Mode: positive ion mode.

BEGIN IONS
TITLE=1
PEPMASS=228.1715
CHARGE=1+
100.1122 5 C6H14N+
101.1158 5
107.0858 5 C8H11+
116.0709 4 C5H10NO2+
128.9510 6
150.1279 13 C10H16N+ (loss of CH6N2O2)
151.0758 4
163.9406 12
168.1384 37 C10H18NO+ (loss of CH4N2O)
169.1417 4
181.9509 8
186.1490 91 C10H20NO2+ (loss of CH2N2)
187.1524 14
210.0761 11
210.1656 4
228.1715 100 C11H22N3O2+ (precursor)
END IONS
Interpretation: Ion formula probably C11H22N3O2+. Estimated probability 0.69. It comes off at 161 s.

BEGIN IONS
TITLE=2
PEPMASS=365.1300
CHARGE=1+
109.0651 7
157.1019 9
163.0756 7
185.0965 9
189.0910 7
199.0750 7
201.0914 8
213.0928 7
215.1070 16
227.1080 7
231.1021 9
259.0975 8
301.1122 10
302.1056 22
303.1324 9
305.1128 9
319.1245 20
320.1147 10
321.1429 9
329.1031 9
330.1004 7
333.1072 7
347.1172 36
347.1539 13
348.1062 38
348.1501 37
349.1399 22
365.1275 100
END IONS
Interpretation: Mass differences fit CH2O2 to 319.1245. By mass alone: 157.1019 C12H13+. No confident formula. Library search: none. It comes off at 162 s.

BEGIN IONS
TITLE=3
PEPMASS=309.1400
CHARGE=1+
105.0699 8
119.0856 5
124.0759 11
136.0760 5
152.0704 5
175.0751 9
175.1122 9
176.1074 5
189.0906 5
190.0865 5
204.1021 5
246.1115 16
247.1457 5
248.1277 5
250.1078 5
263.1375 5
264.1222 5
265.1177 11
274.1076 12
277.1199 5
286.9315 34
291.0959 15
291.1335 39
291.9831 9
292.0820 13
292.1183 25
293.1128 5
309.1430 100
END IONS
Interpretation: Reads as calcium adduct ion (CaC12H29O4S+). Estimated probability 0.63. It comes off at 159 s.

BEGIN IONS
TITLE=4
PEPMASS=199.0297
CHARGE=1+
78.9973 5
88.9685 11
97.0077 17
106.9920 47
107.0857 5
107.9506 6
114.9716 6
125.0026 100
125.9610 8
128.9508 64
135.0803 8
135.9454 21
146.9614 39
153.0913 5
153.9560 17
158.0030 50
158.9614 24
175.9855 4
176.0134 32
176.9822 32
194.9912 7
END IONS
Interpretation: Likely inorganic or metal-containing ion. This scan alone may not settle the call. Estimated probability 0.78. It comes off at 167 s.

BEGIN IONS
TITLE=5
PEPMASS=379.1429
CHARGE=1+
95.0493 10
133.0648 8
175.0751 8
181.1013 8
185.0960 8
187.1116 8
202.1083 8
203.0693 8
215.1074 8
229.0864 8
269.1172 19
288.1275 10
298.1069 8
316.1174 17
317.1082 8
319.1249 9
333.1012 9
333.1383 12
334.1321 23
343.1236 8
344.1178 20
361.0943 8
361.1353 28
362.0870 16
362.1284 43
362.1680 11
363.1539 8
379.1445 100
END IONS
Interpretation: Mass differences fit 2 H2O to 343.1236, CH2O2 to 333.1383, C2H6O to 333.1012. No confident formula. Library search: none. It comes off at 166 s.

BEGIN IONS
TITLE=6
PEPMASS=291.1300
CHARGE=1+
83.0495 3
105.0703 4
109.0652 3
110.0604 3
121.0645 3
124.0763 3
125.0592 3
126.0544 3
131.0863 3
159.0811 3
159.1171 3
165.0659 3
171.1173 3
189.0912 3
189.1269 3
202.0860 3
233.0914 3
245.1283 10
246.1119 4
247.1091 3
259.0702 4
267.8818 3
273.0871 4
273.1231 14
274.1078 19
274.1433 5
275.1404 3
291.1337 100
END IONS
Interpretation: By mass alone: 124.0763 C7H10NO+, 105.0703 C8H9+. No confident formula. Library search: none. It comes off at 167 s.

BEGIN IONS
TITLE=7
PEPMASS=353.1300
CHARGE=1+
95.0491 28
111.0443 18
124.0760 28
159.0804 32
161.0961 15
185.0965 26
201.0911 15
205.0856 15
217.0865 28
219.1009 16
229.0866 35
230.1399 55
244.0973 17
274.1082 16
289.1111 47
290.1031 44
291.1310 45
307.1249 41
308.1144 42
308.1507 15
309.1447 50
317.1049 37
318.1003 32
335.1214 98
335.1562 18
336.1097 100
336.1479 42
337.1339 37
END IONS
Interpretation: Likely metal adduct ion. Estimated probability 0.50. It comes off at 163 s.

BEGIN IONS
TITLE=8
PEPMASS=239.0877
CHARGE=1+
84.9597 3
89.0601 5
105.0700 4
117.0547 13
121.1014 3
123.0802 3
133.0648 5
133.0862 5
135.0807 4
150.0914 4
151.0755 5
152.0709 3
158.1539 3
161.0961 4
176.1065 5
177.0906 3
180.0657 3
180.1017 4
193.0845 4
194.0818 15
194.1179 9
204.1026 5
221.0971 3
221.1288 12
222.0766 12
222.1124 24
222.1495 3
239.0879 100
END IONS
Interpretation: By mass alone: 117.0547 C5H9O3+, 89.0601 C4H9O2+. Often a marker: 89.0601 (polyethylene glycol unit); isomers are possible. No confident formula. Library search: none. It comes off at 164 s.

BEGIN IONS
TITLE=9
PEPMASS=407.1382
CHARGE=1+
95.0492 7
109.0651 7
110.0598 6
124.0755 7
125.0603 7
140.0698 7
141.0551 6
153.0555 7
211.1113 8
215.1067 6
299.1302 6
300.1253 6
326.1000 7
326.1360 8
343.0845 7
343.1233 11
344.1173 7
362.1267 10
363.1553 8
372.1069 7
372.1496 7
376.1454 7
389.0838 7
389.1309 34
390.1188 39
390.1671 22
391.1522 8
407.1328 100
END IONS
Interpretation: Mass differences fit CH2O2 + H2O to 343.1233. By mass alone: 153.0555 C8H9O3+, 141.0551 C7H9O3+, 125.0603 C7H9O2+. No confident formula. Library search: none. It comes off at 161 s.

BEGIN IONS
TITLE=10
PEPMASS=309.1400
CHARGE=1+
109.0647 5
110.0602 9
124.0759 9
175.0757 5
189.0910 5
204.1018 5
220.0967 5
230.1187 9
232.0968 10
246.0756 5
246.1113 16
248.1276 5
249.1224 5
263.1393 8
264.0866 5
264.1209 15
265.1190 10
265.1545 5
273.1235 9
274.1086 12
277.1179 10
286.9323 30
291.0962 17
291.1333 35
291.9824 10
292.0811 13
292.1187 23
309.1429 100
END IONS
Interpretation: Reads as calcium adduct ion (CaC12H29O4S+). Estimated probability 0.63. It comes off at 165 s.

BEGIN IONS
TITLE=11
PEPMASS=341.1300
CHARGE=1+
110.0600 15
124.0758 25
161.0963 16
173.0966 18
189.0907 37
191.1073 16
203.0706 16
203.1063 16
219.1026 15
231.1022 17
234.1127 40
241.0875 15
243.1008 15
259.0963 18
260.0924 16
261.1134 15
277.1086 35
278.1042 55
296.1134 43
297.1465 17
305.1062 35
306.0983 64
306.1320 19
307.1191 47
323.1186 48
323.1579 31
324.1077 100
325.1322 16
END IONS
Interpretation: Likely metal adduct ion. Estimated probability 0.65. It comes off at 162 s.

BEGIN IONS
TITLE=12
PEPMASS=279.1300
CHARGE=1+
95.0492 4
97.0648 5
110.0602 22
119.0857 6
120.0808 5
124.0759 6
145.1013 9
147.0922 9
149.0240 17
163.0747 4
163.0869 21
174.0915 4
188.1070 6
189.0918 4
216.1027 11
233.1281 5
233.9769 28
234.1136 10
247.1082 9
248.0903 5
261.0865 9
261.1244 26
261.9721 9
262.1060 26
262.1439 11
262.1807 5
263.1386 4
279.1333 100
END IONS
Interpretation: By mass alone: 120.0808 C8H10N+, 119.0857 C9H11+. Often a marker: 120.0808 (phenylalanine immonium); isomers are possible. No confident formula. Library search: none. It comes off at 164 s.

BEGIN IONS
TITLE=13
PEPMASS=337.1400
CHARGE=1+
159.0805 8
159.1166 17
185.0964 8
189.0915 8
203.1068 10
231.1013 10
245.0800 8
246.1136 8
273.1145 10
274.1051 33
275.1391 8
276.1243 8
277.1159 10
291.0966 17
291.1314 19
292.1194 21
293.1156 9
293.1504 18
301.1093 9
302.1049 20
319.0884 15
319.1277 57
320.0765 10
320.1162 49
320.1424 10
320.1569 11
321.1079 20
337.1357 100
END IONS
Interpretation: Mass differences fit H2O + NH3 to 302.1049, CO2 to 293.1504, CH3NO to 292.1194. By mass alone: 159.1166 C12H15+. No confident formula. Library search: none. It comes off at 160 s.

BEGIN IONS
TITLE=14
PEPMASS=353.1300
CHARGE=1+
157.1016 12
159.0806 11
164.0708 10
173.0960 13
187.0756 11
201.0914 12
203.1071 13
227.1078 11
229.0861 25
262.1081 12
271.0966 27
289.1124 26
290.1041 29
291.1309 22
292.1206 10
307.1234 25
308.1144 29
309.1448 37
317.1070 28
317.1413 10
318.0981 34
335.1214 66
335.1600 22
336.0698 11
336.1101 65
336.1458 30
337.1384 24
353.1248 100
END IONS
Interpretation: Mass differences fit H2O to 335.1214, CH2O2 to 307.1234. By mass alone: 157.1016 C12H13+. No confident formula. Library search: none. It comes off at 157 s.

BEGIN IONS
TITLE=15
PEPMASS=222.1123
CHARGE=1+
91.0543 11 C7H7+
93.0699 3 C7H9+
117.0548 14 C5H9O3+
119.0492 29 C8H7O+
135.0438 10 C8H7O2+ (loss of C4H9NO)
145.0647 3 C10H9O+ (loss of C2H7NO2)
149.0237 3 C8H5O3+ (loss of C4H11N)
149.0963 3 C10H13O+ (loss of C2H3NO2)
163.0390 23 C9H7O3+ (loss of C3H9N)
163.0753 13 C10H11O2+ (loss of C2H5NO)
174.9847 6
175.9845 3
176.1070 6 C11H14NO+ (loss of CH2O2)
176.9807 57
177.0539 3 C10H9O3+ (loss of C2H7N)
178.0860 3 C10H12NO2+ (loss of C2H4O)
178.1227 26 C11H16NO+ (loss of CO2)
178.9714 6
179.1257 5
181.9860 6
194.9912 11
199.9966 56
204.0651 5
204.1016 16 C12H14NO2+ (loss of H2O)
204.1383 3
205.0988 3
205.1339 6
222.1125 100 C12H16NO3+ (precursor)
END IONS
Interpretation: Composition C12H16NO3+; not identified further. This scan alone may not settle the call. Estimated probability 0.95. It comes off at 164 s.

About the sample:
Source given for the study: environmental samples
Instrument: Q Exactive
Preparation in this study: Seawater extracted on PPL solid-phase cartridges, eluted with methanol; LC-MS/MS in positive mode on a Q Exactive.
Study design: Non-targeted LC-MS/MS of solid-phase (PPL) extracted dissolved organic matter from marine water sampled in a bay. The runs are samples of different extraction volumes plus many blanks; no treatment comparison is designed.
Method: positive mode
Extract: PPL solid-phase extraction
Material: seawater dissolved organic matter
Dataset: Marine DOM Hawaii K-Bay Survey
Keywords: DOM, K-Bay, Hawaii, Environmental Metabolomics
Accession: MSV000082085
